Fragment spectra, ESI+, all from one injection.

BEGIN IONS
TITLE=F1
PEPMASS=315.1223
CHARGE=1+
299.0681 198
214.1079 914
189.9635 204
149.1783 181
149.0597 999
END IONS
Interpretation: Tentative composition C18H19O5+. Another ion of the same compound would help confirm this. Much of the strong signal is not assigned to this ion. tR 27.6 min. Collision energy 30.

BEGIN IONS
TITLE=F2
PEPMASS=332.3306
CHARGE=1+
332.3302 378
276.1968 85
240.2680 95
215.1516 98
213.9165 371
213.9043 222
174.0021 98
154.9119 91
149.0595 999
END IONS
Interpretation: Tentative composition C23H42N+. Much of the strong signal is not assigned to this ion. The spectrum may be mixed. tR 27.6 min. Collision energy 30.

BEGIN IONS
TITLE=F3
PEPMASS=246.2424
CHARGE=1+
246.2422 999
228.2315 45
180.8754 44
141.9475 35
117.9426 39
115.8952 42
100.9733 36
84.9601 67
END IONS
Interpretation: Tentative composition C14H32NO2+. tR 27.7 min. Collision energy 30.

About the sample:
MS platform: Thermo Q Exactive HF-X Orbitrap
Study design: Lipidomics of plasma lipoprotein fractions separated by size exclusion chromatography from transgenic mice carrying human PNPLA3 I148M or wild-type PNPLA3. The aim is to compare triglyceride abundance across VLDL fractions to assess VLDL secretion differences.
Run type: pooled QC
Method: reversed phase C30, polarity switching
Run details: sample source: Plasma VLDL Fraction; material: Blood (plasma); chromatography: Reversed phase; Thermo Accucore C30 (150 x 2.1 mm, 2.6 µm)
Title: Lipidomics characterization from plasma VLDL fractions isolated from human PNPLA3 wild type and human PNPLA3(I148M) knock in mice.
